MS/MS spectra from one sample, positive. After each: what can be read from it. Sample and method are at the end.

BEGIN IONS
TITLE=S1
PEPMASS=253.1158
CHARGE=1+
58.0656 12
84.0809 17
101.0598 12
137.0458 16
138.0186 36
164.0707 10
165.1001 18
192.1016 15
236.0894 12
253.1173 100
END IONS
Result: Precursor loses NH3 to 236.0894. Fragment formulas: 165.1001 C7H14N2NaO+, 138.0186 C6H4NO3+. [M+Na]+ of C10H18N2O4; best candidate, uncertain: N,N'-Diacetyl-lysine, CC(=O)NCCCCC(NC(C)=O)C(=O)O. RT = 0.5 min.
Structure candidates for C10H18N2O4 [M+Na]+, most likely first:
59% N,N'-Diacetyl-lysine, CC(=O)NCCCCC(NC(C)=O)C(=O)O
41% not listed

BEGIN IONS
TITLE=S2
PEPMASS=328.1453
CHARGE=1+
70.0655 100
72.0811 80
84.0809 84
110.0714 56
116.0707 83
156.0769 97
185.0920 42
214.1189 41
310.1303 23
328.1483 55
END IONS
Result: By mass alone: 116.0707 C5H10NO2+, 84.0809 C5H10N+, 70.0655 C4H8N+. Commonly read as 84.0809 (lysine or pipecolate immonium), 70.0655 (proline immonium), though other structures fit. RT = 0.5 min

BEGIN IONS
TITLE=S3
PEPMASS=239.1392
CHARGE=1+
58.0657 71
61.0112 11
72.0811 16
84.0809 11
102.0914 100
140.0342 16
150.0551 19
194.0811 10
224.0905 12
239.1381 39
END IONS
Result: Composition C12H19N2O3+; not identified further. A better scan would help confirm this. RT = 0.5 min

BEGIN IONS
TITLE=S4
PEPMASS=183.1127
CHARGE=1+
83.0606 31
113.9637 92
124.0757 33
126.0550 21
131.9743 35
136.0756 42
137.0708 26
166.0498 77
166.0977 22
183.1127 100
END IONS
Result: Precursor loses C2H6O to 137.0708. Tentative composition C9H15N2O2+. The call may need more than this one scan. RT = 0.5 min

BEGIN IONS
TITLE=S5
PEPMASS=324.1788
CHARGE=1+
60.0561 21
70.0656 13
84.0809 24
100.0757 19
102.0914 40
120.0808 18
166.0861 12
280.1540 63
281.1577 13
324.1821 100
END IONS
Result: By mass alone: 120.0808 C8H10N+, 84.0809 C5H10N+, 70.0656 C4H8N+. Commonly read as 120.0808 (phenylalanine immonium), 84.0809 (lysine or pipecolate immonium), 70.0656 (proline immonium), though other structures fit. Candidate ion formulas, none certain: C17H26NO5+ (84% of fragment height). RT = 0.6 min

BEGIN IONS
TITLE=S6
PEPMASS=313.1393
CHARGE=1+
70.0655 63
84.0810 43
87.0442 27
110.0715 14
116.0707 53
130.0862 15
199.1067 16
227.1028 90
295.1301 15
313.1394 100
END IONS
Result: Precursor loses H2O to 295.1301. Tentative composition C14H21N2O6+. The call may need more than this one scan. RT = 0.5 min

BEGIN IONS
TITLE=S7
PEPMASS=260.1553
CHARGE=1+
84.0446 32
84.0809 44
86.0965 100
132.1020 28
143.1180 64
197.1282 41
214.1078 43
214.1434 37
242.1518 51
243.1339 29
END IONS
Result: Not annotated. RT = 0.6 min

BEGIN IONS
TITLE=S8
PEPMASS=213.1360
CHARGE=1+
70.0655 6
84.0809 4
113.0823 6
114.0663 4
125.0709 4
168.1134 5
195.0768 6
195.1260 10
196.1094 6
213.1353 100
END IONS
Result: Precursor loses NH3 to 196.1094, H2O to 195.1260. Tentative composition C9H17N4O2+. RT = 0.5 min

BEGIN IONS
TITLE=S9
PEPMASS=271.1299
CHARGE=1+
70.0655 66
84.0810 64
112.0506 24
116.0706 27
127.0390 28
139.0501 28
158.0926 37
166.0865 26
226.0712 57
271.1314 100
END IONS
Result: Precursor loses C2H7N to 226.0712. By mass alone: 139.0501 C6H7N2O2+, 84.0810 C5H10N+, 70.0655 C4H8N+. Commonly read as 84.0810 (lysine or pipecolate immonium), 70.0655 (proline immonium), though other structures fit. Candidate ion formulas, none certain: C12H19N2O5+ (81% of fragment height). If right, neutral C12H18N2O5, [M+H]+. RT = 0.5 min

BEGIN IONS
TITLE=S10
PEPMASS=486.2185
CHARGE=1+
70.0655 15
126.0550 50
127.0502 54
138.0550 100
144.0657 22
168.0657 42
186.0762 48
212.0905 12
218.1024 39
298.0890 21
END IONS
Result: Tentative composition C19H36NO13+. RT = 0.5 min

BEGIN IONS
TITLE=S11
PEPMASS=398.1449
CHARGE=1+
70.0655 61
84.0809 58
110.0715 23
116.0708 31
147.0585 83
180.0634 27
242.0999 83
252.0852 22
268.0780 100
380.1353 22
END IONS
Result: Precursor loses H2O to 380.1353. By mass alone: 116.0708 C5H10NO2+, 84.0809 C5H10N+, 70.0655 C4H8N+. Commonly read as 84.0809 (lysine or pipecolate immonium), 70.0655 (proline immonium), though other structures fit. RT = 0.6 min

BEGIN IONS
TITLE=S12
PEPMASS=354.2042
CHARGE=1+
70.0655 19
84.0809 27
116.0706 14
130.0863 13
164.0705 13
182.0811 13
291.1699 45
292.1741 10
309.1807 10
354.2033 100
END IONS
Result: By mass alone: 116.0706 C5H10NO2+, 84.0809 C5H10N+, 70.0655 C4H8N+. Commonly read as 84.0809 (lysine or pipecolate immonium), 70.0655 (proline immonium), though other structures fit. Candidate ion formulas, none certain: C17H28N3O5+ (95% of fragment height). RT = 0.6 min

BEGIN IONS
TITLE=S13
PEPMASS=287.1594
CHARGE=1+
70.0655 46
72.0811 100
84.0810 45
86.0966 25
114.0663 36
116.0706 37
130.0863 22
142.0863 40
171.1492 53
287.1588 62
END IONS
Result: Precursor loses C8H13NO5 to 84.0810. Ion C13H23N2O5+, likely [M+H]+ of C13H22N2O5; structure open. Likely class: Carboxylic acids and derivatives. RT = 0.5 min

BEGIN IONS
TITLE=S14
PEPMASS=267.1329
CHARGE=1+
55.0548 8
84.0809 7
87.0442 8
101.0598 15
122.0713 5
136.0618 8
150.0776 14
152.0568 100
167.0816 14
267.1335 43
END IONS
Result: Tentative composition C13H19N2O4+. The call may need more than this one scan. RT = 0.5 min

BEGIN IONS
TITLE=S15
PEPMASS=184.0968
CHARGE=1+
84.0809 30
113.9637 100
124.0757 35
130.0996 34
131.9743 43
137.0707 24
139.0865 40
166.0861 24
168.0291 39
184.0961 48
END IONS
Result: Precursor loses H2O to 166.0861, C2H4O2 to 124.0757. Composition C9H14NO3+; not identified further. Much of the strong signal is not assigned to this ion. RT = 0.6 min

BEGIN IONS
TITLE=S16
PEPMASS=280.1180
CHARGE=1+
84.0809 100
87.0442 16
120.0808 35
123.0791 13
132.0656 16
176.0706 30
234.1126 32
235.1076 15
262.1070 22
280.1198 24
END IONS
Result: Precursor loses H2O to 262.1070, CH2O2 to 234.1126. Peaks explained: 120.0808 C8H10N+, 84.0809 C5H10N+. Tentative composition C14H18NO5+. RT = 0.6 min

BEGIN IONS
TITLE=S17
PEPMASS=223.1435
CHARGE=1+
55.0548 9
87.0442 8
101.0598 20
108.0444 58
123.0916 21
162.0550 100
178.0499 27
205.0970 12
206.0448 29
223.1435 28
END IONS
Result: Tentative composition C12H19N2O2+. A better scan would help confirm this. Much of the strong signal is not assigned to this ion. RT = 0.5 min

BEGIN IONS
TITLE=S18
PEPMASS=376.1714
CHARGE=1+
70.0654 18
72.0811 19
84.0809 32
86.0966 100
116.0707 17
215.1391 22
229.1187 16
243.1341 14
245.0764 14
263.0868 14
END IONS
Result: Tentatively Ile-Glu-Asp, CCC(C)C(N)C(=O)NC(CCC(=O)O)C(=O)NC(CC(=O)O)C(=O)O or a related isomer (C15H25N3O8, [M+H]+). Likely class: Polypeptides. RT = 0.5 min.
Structure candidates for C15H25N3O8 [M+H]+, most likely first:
33% Ile-Glu-Asp, CCC(C)C(N)C(=O)NC(CCC(=O)O)C(=O)NC(CC(=O)O)C(=O)O
5% Leu-Glu-Asp, CC(C)CC(N)C(=O)NC(CCC(=O)O)C(=O)NC(CC(=O)O)C(=O)O
62% not listed

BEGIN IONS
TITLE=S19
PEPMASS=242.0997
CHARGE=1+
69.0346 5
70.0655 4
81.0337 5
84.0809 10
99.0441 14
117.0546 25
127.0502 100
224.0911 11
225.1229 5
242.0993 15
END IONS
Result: Composition C9H17NNaO5+; not identified further. A better scan would help confirm this. Much of the strong signal is not assigned to this ion. RT = 0.5 min

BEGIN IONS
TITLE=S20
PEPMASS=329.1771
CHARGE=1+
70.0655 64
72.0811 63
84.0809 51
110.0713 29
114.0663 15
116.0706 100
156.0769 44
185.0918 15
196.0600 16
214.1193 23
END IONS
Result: By mass alone: 116.0706 C5H10NO2+, 72.0811 C4H10N+, 70.0655 C4H8N+. Commonly read as 70.0655 (proline immonium), though other structures fit. RT = 0.5 min

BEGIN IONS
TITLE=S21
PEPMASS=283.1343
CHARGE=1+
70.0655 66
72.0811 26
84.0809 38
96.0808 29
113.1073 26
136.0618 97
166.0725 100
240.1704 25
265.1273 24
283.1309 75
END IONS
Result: By mass alone: 84.0809 C5H10N+, 72.0811 C4H10N+, 70.0655 C4H8N+. Commonly read as 84.0809 (lysine or pipecolate immonium), 70.0655 (proline immonium), though other structures fit. RT = 0.5 min

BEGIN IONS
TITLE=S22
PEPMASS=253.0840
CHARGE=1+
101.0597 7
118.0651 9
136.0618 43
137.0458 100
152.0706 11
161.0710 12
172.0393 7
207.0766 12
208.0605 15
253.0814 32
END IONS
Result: By mass alone: 118.0651 C8H8N+. RT = 0.5 min

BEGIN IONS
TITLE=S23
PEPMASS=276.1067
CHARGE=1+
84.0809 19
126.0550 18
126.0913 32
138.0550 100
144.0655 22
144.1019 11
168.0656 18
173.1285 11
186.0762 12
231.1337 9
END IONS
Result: Precursor loses C5H8O4 to 144.0655. Composition C11H18NO7+; not identified further. RT = 0.6 min.
Structure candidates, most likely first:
28% N-Acetylmuramic Acid, CC(=O)NC1C(O)OC(CO)C(O)C1OC(C)C(=O)O as [M+H-H2O]+
25% CC(O)=NC1C2OCC(O2)C(O)C1OC(C)C(=O)O as [M+H]+
23% C=CC(=O)N(C(C)=O)C1C(O)OC(CO)C(O)C1O as [M+H]+
24% not listed

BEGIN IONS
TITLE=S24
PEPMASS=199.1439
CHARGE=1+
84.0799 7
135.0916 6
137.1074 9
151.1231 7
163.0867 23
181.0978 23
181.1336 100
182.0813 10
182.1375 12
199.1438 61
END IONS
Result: Precursor loses H2O to 181.1336. Ion C10H19N2O2+, likely [M+H]+ of C10H18N2O2; structure open. RT = 0.5 min

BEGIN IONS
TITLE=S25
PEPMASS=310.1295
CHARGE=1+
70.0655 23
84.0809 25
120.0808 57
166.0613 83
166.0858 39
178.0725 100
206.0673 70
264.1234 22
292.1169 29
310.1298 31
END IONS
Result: Precursor loses CH2O2 to 264.1234. Composition C15H20NO6+; not identified further. A better scan would help confirm this. RT = 0.5 min

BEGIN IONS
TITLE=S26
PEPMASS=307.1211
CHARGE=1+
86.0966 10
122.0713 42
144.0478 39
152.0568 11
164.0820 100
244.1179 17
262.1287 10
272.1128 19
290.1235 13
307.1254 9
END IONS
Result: Assigned ions: 164.0820 C8H10N3O+, 144.0478 C6H10NOS+, 122.0713 C6H8N3+. Ion C14H19N4O2S+, likely [M]+ of C14H19N4O2S; structure open. RT = 0.5 min.
Structure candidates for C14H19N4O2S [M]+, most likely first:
16% CC(=O)Nc1nc(C)ncc1C[n+]1csc(CCO)c1C (in silico)
8% CC(=O)OCCc1sc[n+](Cc2cnc(C)nc2N)c1C
5% CC(=O)Nc1ccc(C[n+]2csc(CCO)c2C)c(N)n1
71% not listed

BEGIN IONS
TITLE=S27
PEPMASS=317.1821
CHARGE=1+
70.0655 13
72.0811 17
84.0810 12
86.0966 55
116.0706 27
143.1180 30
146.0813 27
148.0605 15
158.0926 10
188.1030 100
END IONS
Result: Ion C13H25N4O5+, likely [M+H]+ of C13H24N4O5; structure open. A better scan would help confirm this. RT = 0.6 min.
Structure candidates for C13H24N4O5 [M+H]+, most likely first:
12% Ile-Asn-Ala, CCC(C)C(N)C(=O)NC(CC(N)=O)C(=O)NC(C)C(=O)O
5% Leu-Asn-Ala, CC(C)CC(N)C(=O)NC(CC(N)=O)C(=O)NC(C)C(=O)O
83% not listed

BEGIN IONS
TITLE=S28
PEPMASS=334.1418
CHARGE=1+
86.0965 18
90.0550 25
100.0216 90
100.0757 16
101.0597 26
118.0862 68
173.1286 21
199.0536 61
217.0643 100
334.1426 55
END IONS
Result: By mass alone: 118.0862 C5H12NO2+, 90.0550 C3H8NO2+, 86.0965 C5H12N+. Commonly read as 86.0965 (leucine or isoleucine immonium), though other structures fit. Candidate ion formulas, none certain: C13H24N3O5S+ (97% of fragment height). RT = 0.5 min

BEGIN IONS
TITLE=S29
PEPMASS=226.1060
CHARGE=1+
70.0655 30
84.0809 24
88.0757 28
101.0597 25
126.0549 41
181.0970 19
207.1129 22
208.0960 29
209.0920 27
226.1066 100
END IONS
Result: Precursor loses H2O to 208.0960. Ion C11H16NO4+, likely [M+H]+ of C11H15NO4; structure open. A better scan would help confirm this. RT = 0.5 min

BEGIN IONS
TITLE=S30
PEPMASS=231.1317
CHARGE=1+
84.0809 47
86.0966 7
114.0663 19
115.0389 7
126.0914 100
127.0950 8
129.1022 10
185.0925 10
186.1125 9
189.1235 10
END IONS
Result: Fragment formulas: 185.0925 C8H13N2O3+, 129.1022 C6H13N2O+, 126.0914 C7H12NO+, 84.0809 C5H10N+. Likely N,N'-Diacetyl-lysine, CC(=O)NCCCCC(NC(C)=O)C(=O)O (C10H18N2O4, [M+H]+). Likely class: Carboxylic acids and derivatives. RT = 0.6 min.
Structure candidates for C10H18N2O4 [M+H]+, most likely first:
71% N,N'-Diacetyl-lysine, CC(=O)NCCCCC(NC(C)=O)C(=O)O
29% not listed

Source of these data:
Species: Mus musculus
Instrument: Q Exactive
Preparation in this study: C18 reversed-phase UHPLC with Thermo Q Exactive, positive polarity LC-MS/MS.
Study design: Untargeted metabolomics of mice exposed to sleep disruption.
Treatment: sleep disruption (group not specified)
Strain: C57BL/6N
Method: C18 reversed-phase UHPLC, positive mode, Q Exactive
Dataset: ONR MouseStudy
